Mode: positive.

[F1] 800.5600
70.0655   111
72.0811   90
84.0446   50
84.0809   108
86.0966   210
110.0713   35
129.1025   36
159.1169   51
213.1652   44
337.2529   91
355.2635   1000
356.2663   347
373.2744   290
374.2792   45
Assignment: By mass alone: 159.1169 C12H15+, 86.0966 C5H12N+, 84.0809 C5H10N+, 72.0811 C4H10N+, 70.0655 C4H8N+. Commonly read as 86.0966 (leucine or isoleucine immonium), though other structures fit. RT 4.9 min.

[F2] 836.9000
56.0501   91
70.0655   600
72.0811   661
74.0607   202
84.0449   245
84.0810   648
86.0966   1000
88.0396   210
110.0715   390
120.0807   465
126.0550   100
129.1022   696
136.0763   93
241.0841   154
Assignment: By mass alone: 136.0763 C8H10NO+, 129.1022 C6H13N2O+, 126.0550 C6H8NO2+, 120.0807 C8H10N+, 110.0715 C5H8N3+, 88.0396 C3H6NO2+, 86.0966 C5H12N+, 84.0810 C5H10N+, 84.0449 C4H6NO+, 74.0607 C3H8NO+, 72.0811 C4H10N+, 70.0655 C4H8N+, 56.0501 C3H6N+. Commonly read as 120.0807 (phenylalanine immonium), 110.0715 (histidine immonium), 86.0966 (leucine or isoleucine immonium), though other structures fit. RT 4.9 min.

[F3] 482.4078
62.0881   42
67.0029   40
73.0493   39
86.0966   206
89.0599   958
104.1071   1000
105.1105   55
125.0001   80
133.0865   424
177.1123   173
184.0739   238
217.0517   41
238.9850   41
283.1747   291 (C12H27O7+)
Assignment: Ion formula probably C25H56NO7+. (p = 0.76). RT 7.7 min.

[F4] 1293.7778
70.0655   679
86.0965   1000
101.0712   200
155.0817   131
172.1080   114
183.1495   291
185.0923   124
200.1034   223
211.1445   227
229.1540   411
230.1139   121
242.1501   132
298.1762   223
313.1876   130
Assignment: By mass alone: 172.1080 C7H14N3O2+, 155.0817 C7H11N2O2+, 101.0712 C4H9N2O+, 86.0965 C5H12N+, 70.0655 C4H8N+. Commonly read as 86.0965 (leucine or isoleucine immonium), 70.0655 (proline immonium), though other structures fit. RT 4.0 min.

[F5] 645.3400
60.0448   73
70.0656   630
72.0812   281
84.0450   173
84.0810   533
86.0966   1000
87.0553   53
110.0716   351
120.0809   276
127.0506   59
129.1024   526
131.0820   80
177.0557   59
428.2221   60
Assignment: By mass alone: 131.0820 C5H11N2O2+, 129.1024 C6H13N2O+, 127.0506 C5H7N2O2+, 120.0809 C8H10N+, 110.0716 C5H8N3+, 87.0553 C3H7N2O+, 86.0966 C5H12N+, 84.0810 C5H10N+, 84.0450 C4H6NO+, 72.0812 C4H10N+, 70.0656 C4H8N+, 60.0448 C2H6NO+. Commonly read as 120.0809 (phenylalanine immonium), 110.0716 (histidine immonium), 86.0966 (leucine or isoleucine immonium), though other structures fit. RT 4.2 min.

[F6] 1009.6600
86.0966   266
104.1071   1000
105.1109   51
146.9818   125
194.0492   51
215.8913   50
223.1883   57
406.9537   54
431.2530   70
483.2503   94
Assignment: By mass alone: 104.1071 C5H14NO+, 86.0966 C5H12N+. Commonly read as 104.1071 (choline), 86.0966 (leucine or isoleucine immonium), though other structures fit. RT 6.0 min.

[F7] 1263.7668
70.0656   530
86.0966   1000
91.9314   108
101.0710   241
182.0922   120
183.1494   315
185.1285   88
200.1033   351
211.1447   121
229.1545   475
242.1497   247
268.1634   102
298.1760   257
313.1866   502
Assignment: By mass alone: 101.0710 C4H9N2O+, 86.0966 C5H12N+, 70.0656 C4H8N+. Commonly read as 86.0966 (leucine or isoleucine immonium), 70.0656 (proline immonium), though other structures fit. RT 4.0 min.

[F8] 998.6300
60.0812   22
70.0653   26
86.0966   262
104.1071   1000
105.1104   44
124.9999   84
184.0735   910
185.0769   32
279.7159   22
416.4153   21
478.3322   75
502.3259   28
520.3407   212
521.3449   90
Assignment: By mass alone: 104.1071 C5H14NO+, 86.0966 C5H12N+. Commonly read as 104.1071 (choline), though other structures fit. RT 5.9 min.

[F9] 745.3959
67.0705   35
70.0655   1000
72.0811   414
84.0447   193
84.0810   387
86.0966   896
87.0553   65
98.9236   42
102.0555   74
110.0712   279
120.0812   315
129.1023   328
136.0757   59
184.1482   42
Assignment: By mass alone: 136.0757 C8H10NO+, 129.1023 C6H13N2O+, 120.0812 C8H10N+, 110.0712 C5H8N3+, 102.0555 C4H8NO2+, 87.0553 C3H7N2O+, 86.0966 C5H12N+, 84.0810 C5H10N+, 84.0447 C4H6NO+, 72.0811 C4H10N+, 70.0655 C4H8N+. Commonly read as 120.0812 (phenylalanine immonium), 110.0712 (histidine immonium), 86.0966 (leucine or isoleucine immonium), though other structures fit. RT 4.1 min.

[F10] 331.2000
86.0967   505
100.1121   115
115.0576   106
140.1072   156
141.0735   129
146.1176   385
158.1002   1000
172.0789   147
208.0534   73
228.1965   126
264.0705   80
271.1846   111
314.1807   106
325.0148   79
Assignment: By mass alone: 146.1176 C7H16NO2+, 140.1072 C8H14NO+, 100.1121 C6H14N+, 86.0967 C5H12N+. Commonly read as 86.0967 (leucine or isoleucine immonium), though other structures fit. RT 5.6 min.

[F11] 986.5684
70.0655   838 (C4H8N+)
72.0810   88 (C4H10N+)
84.0445   279 (C4H6NO+)
86.0965   1000 (C5H12N+)
101.0708   388 (C4H9N2O+)
110.0708   94 (C5H8N3+)
129.0659   94 (C5H9N2O2+)
131.1180   84 (C6H15N2O+)
146.0924   78 (C5H12N3O2+)
239.1126   98 (C9H19O7+)
240.0985   242
242.1500   320 (C11H20N3O3+)
257.1245   250
353.1819   103
Assignment: Ion formula probably C47H76N11O12+. Another ion of the same compound would help confirm this. (p = 0.65). RT 3.7 min.

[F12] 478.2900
57.0342   46 (C3H5O+)
67.0546   84 (C5H7+)
69.0703   55 (C5H9+)
78.0129   46
81.0701   184 (C6H9+)
86.0966   207 (C5H12N+)
95.0859   187 (C7H11+)
104.1070   503 (C5H14NO+)
109.1011   68 (C8H13+)
247.9047   52
306.2800   533 (C20H36NO+)
337.2735   1000 (C21H37O3+)
418.2394   198
Assignment: Tentatively the lipid LPE 18:2 (C23H44NO7P, [M+H]+). (p = 0.58). RT 5.7 min.

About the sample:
Source: Mus musculus
Acquired on: Q Exactive
Study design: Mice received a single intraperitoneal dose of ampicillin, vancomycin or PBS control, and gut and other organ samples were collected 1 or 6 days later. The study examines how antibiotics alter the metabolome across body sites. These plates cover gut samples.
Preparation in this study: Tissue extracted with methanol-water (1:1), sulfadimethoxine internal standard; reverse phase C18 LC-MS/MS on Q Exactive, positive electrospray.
Material: stomach
Method: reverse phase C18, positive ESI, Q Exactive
Extract: methanol-water (1:1)
Study: ABX 3D Mouse Plates 1-16
MassIVE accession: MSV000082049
